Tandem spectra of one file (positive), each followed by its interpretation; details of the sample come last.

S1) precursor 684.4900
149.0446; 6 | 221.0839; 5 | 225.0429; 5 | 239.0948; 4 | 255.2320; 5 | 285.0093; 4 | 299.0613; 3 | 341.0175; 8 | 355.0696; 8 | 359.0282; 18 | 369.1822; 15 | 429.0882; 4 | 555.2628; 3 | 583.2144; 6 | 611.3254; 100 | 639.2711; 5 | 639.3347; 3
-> Likely siloxane background ion. RT 20.3 min.

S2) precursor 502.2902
95.0856; 3 | 120.9662; 55 | 135.1168; 3 | 140.1434; 24 [C9H18N+] | 145.9977; 3 | 164.0083; 37 [C2H8NNaO4P+] | 195.0028; 5 [C3H9NaO6P+] | 235.1665; 5 [C13H24NaO2+] | 265.2527; 3 | 339.2896; 100 [C21H39O3+ (loss of C2H7NNaO4P)] | 347.2918; 10 [C21H40NaO2+ (loss of C2H6NO5P)] | 348.2876; 10 | 361.2717; 6 [C21H38NaO3+ (loss of C2H8NO4P)] | 363.2741; 5 | 389.2897; 16 | 459.2479; 21 [C21H41NaO7P+ (loss of C2H5N)]
-> Likely formula C23H46NO7P ([M+Na]+, ion C23H46NNaO7P+). Class: Glycerophospholipids. RT 20.7 min.

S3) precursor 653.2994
181.0258; 9 [C5H10O5P+] | 283.1093; 6 [C14H20O4P+] | 285.1249; 3 | 313.1199; 20 [C15H22O5P+] | 337.1564; 4 | 367.1668; 17 [C19H28O5P+] | 369.1825; 67 [C19H30O5P+] | 541.1746; 12 [C25H35O9P2+ (loss of C8H16)] | 597.2369; 93 [C29H43O9P2+ (loss of C4H8)] | 653.2997; 100 [precursor]
-> Best ion formula, uncertain: C33H51O9P2+. RT 20.9 min.

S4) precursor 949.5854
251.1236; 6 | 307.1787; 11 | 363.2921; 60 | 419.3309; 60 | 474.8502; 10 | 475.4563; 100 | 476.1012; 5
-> Best ion formula, uncertain: C56H87O8P2+. This scan alone may not settle the call. RT 20.3 min.
Candidates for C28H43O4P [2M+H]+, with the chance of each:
- bis(2,4-ditert-butylphenyl) hydrogen phosphate, CC(C)(C)c1ccc(OP(=O)(O)Oc2ccc(C(C)(C)C)cc2C(C)(C)C)c(C(C)(C)C)c1: 0.29
- bis(2,6-ditert-butylphenyl) hydrogen phosphate, CC(C)(C)c1cccc(C(C)(C)C)c1OP(=O)(O)Oc1c(C(C)(C)C)cccc1C(C)(C)C: 0.03
- other: 0.68

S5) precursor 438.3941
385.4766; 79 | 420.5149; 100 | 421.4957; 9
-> Ion formula C27H52NO3+; adduct and structure open. This scan alone may not settle the call. Much of the strong signal is not assigned to this ion. RT 20.9 min.

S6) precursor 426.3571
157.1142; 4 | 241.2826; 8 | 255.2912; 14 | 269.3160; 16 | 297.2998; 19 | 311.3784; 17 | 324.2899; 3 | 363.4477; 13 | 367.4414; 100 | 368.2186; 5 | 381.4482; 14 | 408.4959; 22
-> Ion formula C25H48NO4+; adduct and structure open. This scan alone may not settle the call. Much of the strong signal is not assigned to this ion. RT 20.6 min.

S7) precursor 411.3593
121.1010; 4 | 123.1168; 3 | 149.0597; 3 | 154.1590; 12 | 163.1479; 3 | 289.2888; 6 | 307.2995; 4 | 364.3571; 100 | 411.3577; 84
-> Low-mass fragments fit 154.1590 C10H20N+. Ranked ion formulas (unconfirmed): C24H47N2O3+ (score 0.14, explains 93%). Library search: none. RT 20.8 min.

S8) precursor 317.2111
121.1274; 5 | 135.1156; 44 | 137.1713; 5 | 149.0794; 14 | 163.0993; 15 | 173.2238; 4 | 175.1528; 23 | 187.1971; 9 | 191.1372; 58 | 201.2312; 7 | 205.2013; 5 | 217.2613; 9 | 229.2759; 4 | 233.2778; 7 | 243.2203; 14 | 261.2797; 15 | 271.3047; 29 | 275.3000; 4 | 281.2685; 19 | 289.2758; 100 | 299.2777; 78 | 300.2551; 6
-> Ion formula C20H29O3+; adduct and structure open. This scan alone may not settle the call. RT 20.8 min.

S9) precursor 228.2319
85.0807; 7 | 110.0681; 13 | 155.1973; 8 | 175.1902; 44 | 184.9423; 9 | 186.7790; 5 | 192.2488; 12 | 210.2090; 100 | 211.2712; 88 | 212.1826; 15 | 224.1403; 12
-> Best ion formula, uncertain: C14H30NO+. This scan alone may not settle the call. Much of the strong signal is not assigned to this ion. RT 20.5 min.

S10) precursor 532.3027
93.0699; 13 [C7H9+] | 95.0855; 9 [C7H11+] | 103.0389; 100 [C4H7O3+] | 105.0698; 5 [C8H9+] | 107.0854; 10 [C8H11+] | 109.1012; 7 [C8H13+] | 119.0855; 4 [C9H11+] | 121.1010; 12 [C9H13+] | 123.1167; 4 | 131.0853; 5 [C10H11+] | 133.1012; 5 [C10H13+] | 135.1166; 10 [C10H15+] | 145.1010; 6 [C11H13+] | 149.1321; 3 | 157.0492; 21 [C7H9O4+] | 159.1167; 6 [C12H15+] | 205.1947; 12 [C15H25+] | 225.1117; 5 [C12H17O4+] | 271.2416; 23 [C20H31+] | 332.2943; 10 [C22H38NO+] | 391.2838; 67 [C24H39O4+ (loss of C2H8NO4P)] | 473.2615; 4
-> Best ion formula, uncertain: C26H47NO8P+. RT 21.2 min.

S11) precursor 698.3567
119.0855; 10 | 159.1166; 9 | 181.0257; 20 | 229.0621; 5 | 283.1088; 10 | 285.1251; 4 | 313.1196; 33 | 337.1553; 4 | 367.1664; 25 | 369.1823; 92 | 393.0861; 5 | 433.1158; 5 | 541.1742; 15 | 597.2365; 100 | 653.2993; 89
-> Losses from the precursor: C2H7N to 653.2993. Low-mass fragments fit 159.1166 C12H15+, 119.0855 C9H11+. No confident formula. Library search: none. RT 21.0 min.

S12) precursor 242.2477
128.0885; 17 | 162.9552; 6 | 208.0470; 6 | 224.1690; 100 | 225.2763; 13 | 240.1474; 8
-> Best ion formula, uncertain: C15H32NO+. This scan alone may not settle the call. Much of the strong signal is not assigned to this ion. RT 20.6 min.

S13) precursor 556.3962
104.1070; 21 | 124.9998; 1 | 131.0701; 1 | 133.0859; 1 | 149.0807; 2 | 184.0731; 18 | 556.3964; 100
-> Low-mass fragments fit 104.1070 C5H14NO+. Commonly read as 104.1070 (choline), though other structures fit. Ranked ion formulas (unconfirmed): C27H59NO8P+ (score 0.23, explains 100%). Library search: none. RT 20.5 min.

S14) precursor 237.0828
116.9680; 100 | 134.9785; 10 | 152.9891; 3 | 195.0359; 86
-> Reads as calcium adduct ion (CaC8H21O3S+). RT 21.2 min.

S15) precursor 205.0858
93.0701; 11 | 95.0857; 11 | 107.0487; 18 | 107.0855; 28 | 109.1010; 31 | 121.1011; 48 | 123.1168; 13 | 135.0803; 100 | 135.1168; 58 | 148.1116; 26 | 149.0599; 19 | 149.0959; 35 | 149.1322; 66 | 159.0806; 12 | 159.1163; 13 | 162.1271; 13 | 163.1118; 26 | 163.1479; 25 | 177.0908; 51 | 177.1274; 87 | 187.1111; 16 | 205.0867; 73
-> Ion formula C12H13O3+; adduct and structure open. RT 21.0 min.

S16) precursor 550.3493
184.0966; 100 [C9H14NO3+] | 531.5222; 3 | 532.5779; 4 | 533.5002; 8
-> A weak lead: PC 19:1, C27H52NO8P, [M+H]+. This scan alone may not settle the call. RT 20.8 min.

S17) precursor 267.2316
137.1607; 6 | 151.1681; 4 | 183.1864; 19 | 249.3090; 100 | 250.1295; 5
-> Ion formula C17H31O2+; adduct and structure open. This scan alone may not settle the call. Much of the strong signal is not assigned to this ion. RT 20.9 min.

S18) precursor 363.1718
251.0465; 99 [C12H12O4P+ (loss of C8H16)] | 307.1089; 100 [C16H20O4P+ (loss of C4H8)] | 363.1715; 29 [precursor]
-> Likely formula C20H27O4P ([M+H]+, ion C20H28O4P+). RT 20.3 min.
Candidates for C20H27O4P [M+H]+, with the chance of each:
- bis(4-tert-butylphenyl) hydrogen phosphate, CC(C)(C)c1ccc(OP(=O)(O)Oc2ccc(C(C)(C)C)cc2)cc1: 0.28
- bis(2-tert-butylphenyl) hydrogen phosphate, CC(C)(C)c1ccccc1OP(=O)(O)Oc1ccccc1C(C)(C)C: 0.08
- other: 0.64

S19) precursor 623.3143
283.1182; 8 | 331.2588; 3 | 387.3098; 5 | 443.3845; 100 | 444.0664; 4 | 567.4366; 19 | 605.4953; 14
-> Ion formula C27H53NaO12P+; adduct and structure open. This scan alone may not settle the call. Much of the strong signal is not assigned to this ion. RT 20.9 min.

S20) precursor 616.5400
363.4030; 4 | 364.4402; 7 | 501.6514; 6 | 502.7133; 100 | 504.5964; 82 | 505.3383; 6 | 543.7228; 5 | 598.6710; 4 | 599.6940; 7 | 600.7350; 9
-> Likely inorganic or metal-containing ion. This scan alone may not settle the call. RT 21.1 min.

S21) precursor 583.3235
95.0857; 8 [C7H11+] | 97.1009; 7 [C7H13+] | 98.9841; 14 [H4O4P+] | 109.1011; 7 [C8H13+] | 111.1165; 3 | 123.1165; 7 [C9H15+] | 155.0101; 100 [C3H8O5P+] | 267.2688; 4 | 297.1264; 4 | 317.0615; 7 | 341.3046; 52 [C21H41O3+] | 527.1962; 5
-> Probably LPI 18:0, C27H53O12P, as [M+H-H2O]+. RT 20.8 min.

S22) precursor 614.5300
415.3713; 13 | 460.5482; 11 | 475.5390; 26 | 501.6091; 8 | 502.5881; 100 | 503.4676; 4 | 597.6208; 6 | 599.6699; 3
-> Likely inorganic or metal-containing ion. This scan alone may not settle the call. RT 20.4 min.

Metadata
Sample origin: Homo sapiens
MS platform: LTQ Orbitrap Velos
Sample metadata: time: 48 h; material: primary human airway epithelial cells; treatment: mock infection; method: lipidomics LC-MS/MS positive mode, HSS T3 column, LTQ Orbitrap Velos
Dataset: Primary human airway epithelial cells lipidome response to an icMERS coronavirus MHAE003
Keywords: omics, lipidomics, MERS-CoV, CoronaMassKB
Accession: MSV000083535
